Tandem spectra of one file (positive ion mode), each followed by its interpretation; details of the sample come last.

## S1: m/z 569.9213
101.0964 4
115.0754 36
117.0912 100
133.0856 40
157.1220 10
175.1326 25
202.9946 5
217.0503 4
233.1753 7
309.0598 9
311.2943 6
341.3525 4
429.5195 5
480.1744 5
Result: By mass alone: 117.0912 C6H13O2+, 115.0754 C6H11O2+. tR 395 s.

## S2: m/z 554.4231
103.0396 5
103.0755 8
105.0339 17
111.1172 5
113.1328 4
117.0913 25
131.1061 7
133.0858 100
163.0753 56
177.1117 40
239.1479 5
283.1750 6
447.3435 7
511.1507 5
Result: By mass alone: 133.0858 C6H13O3+, 117.0913 C6H13O2+, 103.0755 C5H11O2+, 103.0396 C4H7O3+. tR 399 s.

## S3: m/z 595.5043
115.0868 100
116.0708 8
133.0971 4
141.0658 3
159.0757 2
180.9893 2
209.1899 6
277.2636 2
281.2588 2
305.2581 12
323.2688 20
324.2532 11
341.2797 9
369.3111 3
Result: By mass alone: 116.0708 C5H10NO2+, 115.0868 C5H11N2O+. tR 404 s.

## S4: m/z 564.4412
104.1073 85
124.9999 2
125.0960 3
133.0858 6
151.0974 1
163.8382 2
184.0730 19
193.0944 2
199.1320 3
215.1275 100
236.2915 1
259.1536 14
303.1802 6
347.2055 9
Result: By mass alone: 133.0858 C6H13O3+, 104.1073 C5H14NO+. tR 408 s.

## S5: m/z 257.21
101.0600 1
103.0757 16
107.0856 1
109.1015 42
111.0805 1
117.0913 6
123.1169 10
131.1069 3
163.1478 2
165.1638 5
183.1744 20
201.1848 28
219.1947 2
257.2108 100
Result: By mass alone: 165.1638 C12H21+, 131.1069 C7H15O2+, 123.1169 C9H15+, 117.0913 C6H13O2+, 109.1015 C8H13+, 103.0757 C5H11O2+. tR 413 s.

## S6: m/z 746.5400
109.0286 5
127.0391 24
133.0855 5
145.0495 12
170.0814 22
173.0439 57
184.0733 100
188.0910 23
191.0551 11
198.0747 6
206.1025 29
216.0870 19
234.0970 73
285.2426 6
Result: By mass alone: 170.0814 C8H12NO3+, 127.0391 C6H7O3+, 109.0286 C6H5O2+. tR 425 s.

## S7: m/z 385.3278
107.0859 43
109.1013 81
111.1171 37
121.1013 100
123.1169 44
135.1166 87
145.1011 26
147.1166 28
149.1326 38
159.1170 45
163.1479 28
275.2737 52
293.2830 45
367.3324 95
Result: By mass alone: 163.1479 C12H19+, 159.1170 C12H15+, 149.1326 C11H17+, 147.1166 C11H15+, 145.1011 C11H13+, 135.1166 C10H15+, 123.1169 C9H15+, 111.1171 C8H15+, 109.1013 C8H13+, 107.0859 C8H11+. tR 427 s.

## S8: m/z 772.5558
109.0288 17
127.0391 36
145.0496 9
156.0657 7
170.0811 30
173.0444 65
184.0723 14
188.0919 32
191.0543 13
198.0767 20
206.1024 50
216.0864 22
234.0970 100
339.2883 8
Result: By mass alone: 156.0657 C7H10NO3+, 127.0391 C6H7O3+, 109.0288 C6H5O2+. tR 427 s.

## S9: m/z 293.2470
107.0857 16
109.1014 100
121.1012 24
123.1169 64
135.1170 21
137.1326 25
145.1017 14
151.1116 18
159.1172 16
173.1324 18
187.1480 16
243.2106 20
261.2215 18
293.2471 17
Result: By mass alone: 137.1326 C10H17+, 135.1170 C10H15+, 123.1169 C9H15+, 109.1014 C8H13+, 107.0857 C8H11+. tR 429 s.

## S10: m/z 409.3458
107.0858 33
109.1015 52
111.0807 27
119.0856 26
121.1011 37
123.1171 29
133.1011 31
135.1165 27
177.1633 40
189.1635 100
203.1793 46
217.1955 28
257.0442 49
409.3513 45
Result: By mass alone: 135.1165 C10H15+, 133.1011 C10H13+, 123.1171 C9H15+, 119.0856 C9H11+, 111.0807 C7H11O+, 109.1015 C8H13+, 107.0858 C8H11+. tR 430 s.

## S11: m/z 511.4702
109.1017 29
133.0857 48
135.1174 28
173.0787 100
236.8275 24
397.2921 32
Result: By mass alone: 135.1174 C10H15+, 109.1017 C8H13+. tR 430 s.

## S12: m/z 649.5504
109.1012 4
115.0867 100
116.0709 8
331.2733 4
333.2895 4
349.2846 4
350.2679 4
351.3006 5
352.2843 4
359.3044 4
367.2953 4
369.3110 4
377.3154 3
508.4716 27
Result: By mass alone: 116.0709 C5H10NO2+, 115.0867 C5H11N2O+. tR 432 s.

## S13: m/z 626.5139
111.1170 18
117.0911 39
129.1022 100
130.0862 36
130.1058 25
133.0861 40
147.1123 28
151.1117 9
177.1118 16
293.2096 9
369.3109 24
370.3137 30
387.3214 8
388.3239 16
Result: By mass alone: 151.1117 C10H15O+, 147.1123 C6H15N2O2+, 133.0861 C6H13O3+, 130.0862 C6H12NO2+, 129.1022 C6H13N2O+, 117.0911 C6H13O2+, 111.1170 C8H15+. tR 433 s.

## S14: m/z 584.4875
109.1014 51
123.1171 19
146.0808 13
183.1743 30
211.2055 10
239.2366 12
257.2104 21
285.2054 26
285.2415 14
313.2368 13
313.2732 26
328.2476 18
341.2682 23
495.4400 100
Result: By mass alone: 146.0808 C6H12NO3+, 123.1171 C9H15+, 109.1014 C8H13+. tR 442 s.

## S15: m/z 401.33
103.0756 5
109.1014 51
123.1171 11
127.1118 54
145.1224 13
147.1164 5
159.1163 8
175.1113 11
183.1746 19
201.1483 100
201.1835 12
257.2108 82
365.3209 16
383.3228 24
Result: By mass alone: 159.1163 C12H15+, 147.1164 C11H15+, 145.1224 C8H17O2+, 127.1118 C8H15O+, 123.1171 C9H15+, 109.1014 C8H13+, 103.0756 C5H11O2+. tR 444 s.

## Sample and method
The study covers: Homo sapiens, Felis catus
Acquired on: qExactive
Method: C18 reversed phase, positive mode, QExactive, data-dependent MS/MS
Extract: 70% methanol swab extract
Title: Fermentation Festival Samples GNPS
Tags: Fermentation
MassIVE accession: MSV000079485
